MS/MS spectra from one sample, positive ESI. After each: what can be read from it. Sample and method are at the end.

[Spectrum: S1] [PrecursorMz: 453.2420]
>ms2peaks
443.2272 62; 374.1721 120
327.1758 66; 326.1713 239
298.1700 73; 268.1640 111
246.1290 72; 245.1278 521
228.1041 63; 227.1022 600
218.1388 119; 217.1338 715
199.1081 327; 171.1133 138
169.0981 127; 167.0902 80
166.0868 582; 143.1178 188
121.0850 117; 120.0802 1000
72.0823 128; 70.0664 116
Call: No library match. No formula scored well. Fragments with one fitting formula: 166.0868 C9H12NO2+, 143.1178 C7H15N2O+, 120.0802 C8H10N+. Often a marker: 120.0802 (phenylalanine immonium); isomers are possible. Eluted at 277 s.

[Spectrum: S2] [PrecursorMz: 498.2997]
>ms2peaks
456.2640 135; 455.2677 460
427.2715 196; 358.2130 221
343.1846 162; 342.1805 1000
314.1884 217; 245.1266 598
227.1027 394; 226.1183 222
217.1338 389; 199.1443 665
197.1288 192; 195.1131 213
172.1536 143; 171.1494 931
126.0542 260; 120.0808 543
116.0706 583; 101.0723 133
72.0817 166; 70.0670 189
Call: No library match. No formula scored well. Fragments with one fitting formula: 171.1494 C9H19N2O+, 120.0808 C8H10N+, 116.0706 C5H10NO2+. Often a marker: 120.0808 (phenylalanine immonium); isomers are possible. Eluted at 279 s.

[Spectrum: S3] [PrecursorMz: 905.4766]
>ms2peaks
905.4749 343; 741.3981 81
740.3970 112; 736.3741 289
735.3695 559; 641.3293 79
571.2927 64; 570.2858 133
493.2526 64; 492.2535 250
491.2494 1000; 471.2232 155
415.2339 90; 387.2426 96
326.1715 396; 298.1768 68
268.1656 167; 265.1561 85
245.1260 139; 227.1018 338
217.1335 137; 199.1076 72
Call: [M+H]+ of C46H64N8O11; probably CC(NC(=O)C(N)C(C)C)C(=O)N1CCCC1C(=O)NC(Cc1ccccc1)C(=O)N1CCCC1C(=O)NC(CCC(=O)O)C(=O)NC(C(=O)NC(Cc1ccccc1)C(=O)O)C(C)C or a near isomer. Class: Carboxylic acids and derivatives. Eluted at 280 s.
Candidates for C46H64N8O11 [M+H]+, with the chance of each: CC(NC(=O)C(N)C(C)C)C(=O)N1CCCC1C(=O)NC(Cc1ccccc1)C(=O)N1CCCC1C(=O)NC(CCC(=O)O)C(=O)NC(C(=O)NC(Cc1ccccc1)C(=O)O)C(C)C 78%; other 22%
Assigned peaks: 905.4749: C46H65N8O11+ (precursor); 740.3970: C37H54N7O9+; 387.2426: C26H31N2O+; 268.1656: C13H22N3O3+; 245.1260: C10H13N8+; 227.1018: C10H15N2O4+; 217.1335: C13H17N2O+; 199.1076: C9H15N2O3+

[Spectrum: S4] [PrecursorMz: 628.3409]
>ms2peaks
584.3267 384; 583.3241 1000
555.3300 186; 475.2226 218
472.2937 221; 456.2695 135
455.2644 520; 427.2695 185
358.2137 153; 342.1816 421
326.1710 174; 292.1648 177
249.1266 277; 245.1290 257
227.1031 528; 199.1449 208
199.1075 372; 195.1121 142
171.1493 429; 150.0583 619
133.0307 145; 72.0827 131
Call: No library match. No formula scored well. Fragments with one fitting formula: 171.1493 C9H19N2O+. Eluted at 282 s.

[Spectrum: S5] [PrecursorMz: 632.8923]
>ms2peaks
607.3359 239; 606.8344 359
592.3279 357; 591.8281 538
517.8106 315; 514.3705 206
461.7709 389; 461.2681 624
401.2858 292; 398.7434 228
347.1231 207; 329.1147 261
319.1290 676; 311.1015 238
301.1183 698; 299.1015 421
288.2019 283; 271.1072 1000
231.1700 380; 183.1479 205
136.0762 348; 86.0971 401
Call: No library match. No formula scored well. Fragments with one fitting formula: 136.0762 C8H10NO+, 86.0971 C5H12N+. Often a marker: 136.0762 (tyrosine immonium), 86.0971 (leucine or isoleucine immonium); isomers are possible. Eluted at 284 s.

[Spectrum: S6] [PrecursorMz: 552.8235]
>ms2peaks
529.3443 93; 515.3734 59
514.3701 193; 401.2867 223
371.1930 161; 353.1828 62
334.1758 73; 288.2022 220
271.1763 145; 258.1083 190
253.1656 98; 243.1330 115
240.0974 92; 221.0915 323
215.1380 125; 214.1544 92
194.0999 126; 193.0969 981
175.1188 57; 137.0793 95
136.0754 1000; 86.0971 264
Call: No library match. No formula scored well. Fragments with one fitting formula: 86.0971 C5H12N+. Often a marker: 86.0971 (leucine or isoleucine immonium); isomers are possible. Eluted at 286 s.

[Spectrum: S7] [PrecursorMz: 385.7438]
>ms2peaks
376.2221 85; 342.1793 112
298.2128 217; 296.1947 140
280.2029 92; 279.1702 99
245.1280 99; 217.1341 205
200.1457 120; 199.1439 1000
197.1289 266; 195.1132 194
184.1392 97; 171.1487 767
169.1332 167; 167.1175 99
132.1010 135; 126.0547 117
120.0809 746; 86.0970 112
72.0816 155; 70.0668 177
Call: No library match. No formula scored well. Fragments with one fitting formula: 120.0809 C8H10N+, 86.0970 C5H12N+. Often a marker: 120.0809 (phenylalanine immonium); isomers are possible. Eluted at 286 s.

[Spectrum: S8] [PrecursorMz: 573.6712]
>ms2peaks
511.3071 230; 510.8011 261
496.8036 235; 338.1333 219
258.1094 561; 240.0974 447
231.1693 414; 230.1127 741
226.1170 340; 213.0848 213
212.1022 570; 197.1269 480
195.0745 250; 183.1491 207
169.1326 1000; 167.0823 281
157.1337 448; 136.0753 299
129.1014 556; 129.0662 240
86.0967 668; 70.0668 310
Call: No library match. No formula scored well. Fragments with one fitting formula: 157.1337 C8H17N2O+, 129.0662 C5H9N2O2+, 86.0967 C5H12N+. Often a marker: 86.0967 (leucine or isoleucine immonium); isomers are possible. Eluted at 290 s.

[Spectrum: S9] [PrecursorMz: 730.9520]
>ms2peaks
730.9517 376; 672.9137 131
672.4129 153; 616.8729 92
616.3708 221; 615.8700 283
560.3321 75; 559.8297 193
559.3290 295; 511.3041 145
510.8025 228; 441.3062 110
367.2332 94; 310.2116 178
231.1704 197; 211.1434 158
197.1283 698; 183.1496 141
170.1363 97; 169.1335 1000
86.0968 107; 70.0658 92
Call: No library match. No formula scored well. Fragments with one fitting formula: 169.1335 C9H17N2O+, 86.0968 C5H12N+, 70.0658 C4H8N+. Eluted at 292 s.

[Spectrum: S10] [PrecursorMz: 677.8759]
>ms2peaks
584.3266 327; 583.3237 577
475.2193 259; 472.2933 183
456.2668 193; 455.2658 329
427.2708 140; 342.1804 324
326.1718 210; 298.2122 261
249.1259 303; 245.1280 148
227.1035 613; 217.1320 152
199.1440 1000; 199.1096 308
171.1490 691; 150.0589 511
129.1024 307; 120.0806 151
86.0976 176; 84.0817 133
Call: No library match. No formula scored well. Fragments with one fitting formula: 129.1024 C6H13N2O+, 120.0806 C8H10N+. Often a marker: 120.0806 (phenylalanine immonium); isomers are possible. Eluted at 294 s.

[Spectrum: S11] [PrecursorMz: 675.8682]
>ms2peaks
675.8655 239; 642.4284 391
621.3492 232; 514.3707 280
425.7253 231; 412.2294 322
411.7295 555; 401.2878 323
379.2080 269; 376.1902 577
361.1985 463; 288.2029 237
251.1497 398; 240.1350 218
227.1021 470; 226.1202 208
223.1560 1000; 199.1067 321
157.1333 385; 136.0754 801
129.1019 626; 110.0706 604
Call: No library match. No formula scored well. Fragments with one fitting formula: 110.0706 C5H8N3+. Often a marker: 110.0706 (histidine immonium); isomers are possible. Eluted at 296 s.

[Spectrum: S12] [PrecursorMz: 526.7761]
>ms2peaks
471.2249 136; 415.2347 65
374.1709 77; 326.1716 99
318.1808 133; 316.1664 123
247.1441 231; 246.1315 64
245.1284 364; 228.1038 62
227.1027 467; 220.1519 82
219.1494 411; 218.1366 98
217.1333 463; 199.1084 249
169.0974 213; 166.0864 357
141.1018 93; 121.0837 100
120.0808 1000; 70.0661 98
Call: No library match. No formula scored well. Fragments with one fitting formula: 169.0974 C8H13N2O2+, 120.0808 C8H10N+. Often a marker: 120.0808 (phenylalanine immonium); isomers are possible. Eluted at 297 s.

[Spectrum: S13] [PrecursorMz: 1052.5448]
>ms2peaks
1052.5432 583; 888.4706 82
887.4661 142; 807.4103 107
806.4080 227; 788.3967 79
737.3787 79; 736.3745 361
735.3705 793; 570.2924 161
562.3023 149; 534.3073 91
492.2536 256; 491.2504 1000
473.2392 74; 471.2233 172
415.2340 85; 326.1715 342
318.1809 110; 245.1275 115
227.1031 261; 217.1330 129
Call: [M+H]+ of C55H73N9O12; a weak lead is CC(NC(=O)C(NC(=O)C(N)Cc1ccccc1)C(C)C)C(=O)N1CCCC1C(=O)NC(Cc1ccccc1)C(=O)N1CCCC1C(=O)NC(CCC(=O)O)C(=O)NC(C(=O)NC(Cc1ccccc1)C(=O)O)C(C)C or something close to it. Eluted at 297 s.
Candidates for C55H73N9O12 [M+H]+, with the chance of each: CC(NC(=O)C(NC(=O)C(N)Cc1ccccc1)C(C)C)C(=O)N1CCCC1C(=O)NC(Cc1ccccc1)C(=O)N1CCCC1C(=O)NC(CCC(=O)O)C(=O)NC(C(=O)NC(Cc1ccccc1)C(=O)O)C(C)C 67%; other 33%
Assigned peaks: 1052.5432: C55H74N9O12+ (precursor); 318.1809: C17H24N3O3+; 245.1275: C14H17N2O2+; 217.1330: C13H17N2O+

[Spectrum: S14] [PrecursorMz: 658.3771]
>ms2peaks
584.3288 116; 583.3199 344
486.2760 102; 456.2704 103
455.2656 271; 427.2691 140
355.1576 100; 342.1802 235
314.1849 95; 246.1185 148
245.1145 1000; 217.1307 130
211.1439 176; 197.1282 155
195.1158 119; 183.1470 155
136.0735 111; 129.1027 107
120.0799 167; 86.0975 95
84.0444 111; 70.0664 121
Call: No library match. No formula scored well. Fragments with one fitting formula: 129.1027 C6H13N2O+, 84.0444 C4H6NO+. Eluted at 299 s.

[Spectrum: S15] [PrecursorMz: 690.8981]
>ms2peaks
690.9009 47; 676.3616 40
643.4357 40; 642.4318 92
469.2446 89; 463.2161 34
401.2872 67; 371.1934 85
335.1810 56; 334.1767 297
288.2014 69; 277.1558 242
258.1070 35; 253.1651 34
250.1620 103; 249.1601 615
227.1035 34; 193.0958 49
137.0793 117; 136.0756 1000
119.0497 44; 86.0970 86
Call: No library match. No formula scored well. Fragments with one fitting formula: 136.0756 C8H10NO+, 86.0970 C5H12N+. Often a marker: 136.0756 (tyrosine immonium); isomers are possible. Eluted at 305 s.

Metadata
Source given for the study: food metagenome
Mass spectrometer: maXis
Study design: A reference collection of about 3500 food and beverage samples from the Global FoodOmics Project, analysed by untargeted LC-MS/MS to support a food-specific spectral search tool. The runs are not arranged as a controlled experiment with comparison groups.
Material: food and beverage
Method: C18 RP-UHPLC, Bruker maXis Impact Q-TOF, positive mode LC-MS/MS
Extract: ethanol
Project: Global Foodomics dataset 3500
Repository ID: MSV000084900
